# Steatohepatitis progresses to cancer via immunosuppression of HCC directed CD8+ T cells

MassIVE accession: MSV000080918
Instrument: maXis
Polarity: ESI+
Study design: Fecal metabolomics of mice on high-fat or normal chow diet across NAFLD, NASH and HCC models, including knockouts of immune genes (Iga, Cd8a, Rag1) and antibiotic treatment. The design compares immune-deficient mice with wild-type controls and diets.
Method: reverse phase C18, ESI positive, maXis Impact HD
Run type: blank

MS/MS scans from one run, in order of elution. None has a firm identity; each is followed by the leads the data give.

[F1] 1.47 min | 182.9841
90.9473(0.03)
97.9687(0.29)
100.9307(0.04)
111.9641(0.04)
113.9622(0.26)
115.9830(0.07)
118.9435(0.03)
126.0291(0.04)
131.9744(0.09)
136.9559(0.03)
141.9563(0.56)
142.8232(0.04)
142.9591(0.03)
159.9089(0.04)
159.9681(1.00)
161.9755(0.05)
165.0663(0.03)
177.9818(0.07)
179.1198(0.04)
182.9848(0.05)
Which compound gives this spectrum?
Reads as inorganic or metal-containing ion. (p = 0.80)

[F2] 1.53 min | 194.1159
79.0570(0.08)
116.9616(0.12)
124.0755(0.06) <C7H10NO+ (C4H6O lost)>
135.0436(0.66) <C8H7O2+ (C3H9N lost)>
136.0444(0.08)
148.9928(0.11)
153.9669(0.05)
166.9848(0.07)
172.9893(0.06)
176.9969(0.05)
185.0461(0.08)
189.0369(0.07)
194.1177(1.00) <C11H16NO2+ (precursor)>
Best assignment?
The ion is C11H16NO2+. A better scan would help confirm this. (p = 0.97).
Chance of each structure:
- (4-carboxyphenyl)methyl-trimethylazanium, C[N+](C)(C)Cc1ccc(C(=O)O)cc1 as [M]+: 0.13
- 2-phenyl-2-(trimethylazaniumyl)acetate, C[N+](C)(C)C(C(=O)[O-])c1ccccc1 as [M+H]+: 0.03
- C[N+](C)(C)CC(=O)c1ccc(O)cc1 as [M]+ (in silico): 0.03
- none of these: 0.81

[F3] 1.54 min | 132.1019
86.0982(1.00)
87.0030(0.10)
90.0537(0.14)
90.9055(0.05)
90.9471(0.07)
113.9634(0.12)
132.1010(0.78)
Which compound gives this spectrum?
The ion is C6H14NO2+. A better scan would help confirm this.

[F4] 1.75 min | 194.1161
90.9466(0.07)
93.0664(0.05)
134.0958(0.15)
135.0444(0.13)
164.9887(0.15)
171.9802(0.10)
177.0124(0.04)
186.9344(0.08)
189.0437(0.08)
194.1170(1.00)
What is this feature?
Best ion formula, uncertain: C11H16NO2+. A better scan would help confirm this.

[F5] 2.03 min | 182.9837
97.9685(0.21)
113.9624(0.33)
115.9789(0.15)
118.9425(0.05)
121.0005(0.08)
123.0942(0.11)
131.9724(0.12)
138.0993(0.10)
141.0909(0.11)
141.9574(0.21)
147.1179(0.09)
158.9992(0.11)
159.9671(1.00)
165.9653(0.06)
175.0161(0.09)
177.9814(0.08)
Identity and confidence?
Reads as inorganic or metal-containing ion. (p = 0.80)

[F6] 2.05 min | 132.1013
84.9574(0.06)
85.0913(0.11)
86.0966(1.00) <C5H12N+ (CH2O2 lost)>
100.9436(0.07)
122.0173(0.10)
126.1022(0.06)
132.1016(0.68) <C6H14NO2+ (precursor)>
What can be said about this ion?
[M+H]+ of C6H13NO2; a weak lead is Leucine, CC(C)CC(N)C(=O)O or something close to it. Likely class: Carboxylic acids and derivatives. A better scan would help confirm this. (p = 0.56).
Chance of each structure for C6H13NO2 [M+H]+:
- Leucine, CC(C)CC(N)C(=O)O: 0.56
- Isoleucine, CCC(C)C(N)C(=O)O: 0.06
- none of these: 0.38

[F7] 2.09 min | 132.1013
86.0967(1.00) <C5H12N+ (CH2O2 lost)>
112.0295(0.12)
113.9643(0.12)
119.0207(0.17)
120.0196(0.13)
122.0153(0.07)
132.1026(0.97) <C6H14NO2+ (precursor)>
Annotation?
C6H14NO2+; most likely C6H13NO2 as [M+H]+. No structure assigned. Likely class: Carboxylic acids and derivatives. A better scan would help confirm this. (p = 0.81).
Chance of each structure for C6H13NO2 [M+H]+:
- Isoleucine, CCC(C)C(N)C(=O)O: 0.25
- Leucine, CC(C)CC(N)C(=O)O: 0.04
- none of these: 0.71

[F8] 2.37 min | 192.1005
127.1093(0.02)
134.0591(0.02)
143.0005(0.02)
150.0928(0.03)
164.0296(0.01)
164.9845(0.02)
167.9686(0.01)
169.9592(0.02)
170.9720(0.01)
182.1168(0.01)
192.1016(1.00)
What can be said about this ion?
Best ion formula, uncertain: C9H15NNaO2+. This ion alone may not settle the call.

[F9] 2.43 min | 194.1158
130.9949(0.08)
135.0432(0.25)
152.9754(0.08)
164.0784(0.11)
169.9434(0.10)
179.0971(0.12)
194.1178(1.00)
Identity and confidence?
Best ion formula, uncertain: C11H16NO2+. A better scan would help confirm this.

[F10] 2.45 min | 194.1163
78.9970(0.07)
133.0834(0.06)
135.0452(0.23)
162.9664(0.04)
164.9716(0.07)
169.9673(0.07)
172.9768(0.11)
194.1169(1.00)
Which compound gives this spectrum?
Best ion formula, uncertain: C11H16NO2+. A better scan would help confirm this.

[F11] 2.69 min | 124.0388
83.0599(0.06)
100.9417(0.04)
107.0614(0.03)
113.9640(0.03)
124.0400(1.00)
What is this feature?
Best ion formula, uncertain: C6H6NO2+.

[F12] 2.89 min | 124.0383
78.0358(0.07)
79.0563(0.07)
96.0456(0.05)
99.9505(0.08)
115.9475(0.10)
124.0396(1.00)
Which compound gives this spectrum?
Best ion formula, uncertain: C6H6NO2+. A better scan would help confirm this.

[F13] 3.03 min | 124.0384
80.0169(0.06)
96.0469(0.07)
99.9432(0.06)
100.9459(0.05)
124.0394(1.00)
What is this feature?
Best ion formula, uncertain: C6H6NO2+.

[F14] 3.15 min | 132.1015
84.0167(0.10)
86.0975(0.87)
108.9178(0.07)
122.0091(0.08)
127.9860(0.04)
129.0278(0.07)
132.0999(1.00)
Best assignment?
Fragments with one fitting formula: 86.0975 C5H12N+. Formula candidates: C6H14NO2+ 0.42. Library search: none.

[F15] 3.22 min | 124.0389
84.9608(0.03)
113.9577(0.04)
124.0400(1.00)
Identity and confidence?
Best ion formula, uncertain: C6H6NO2+. A better scan would help confirm this.
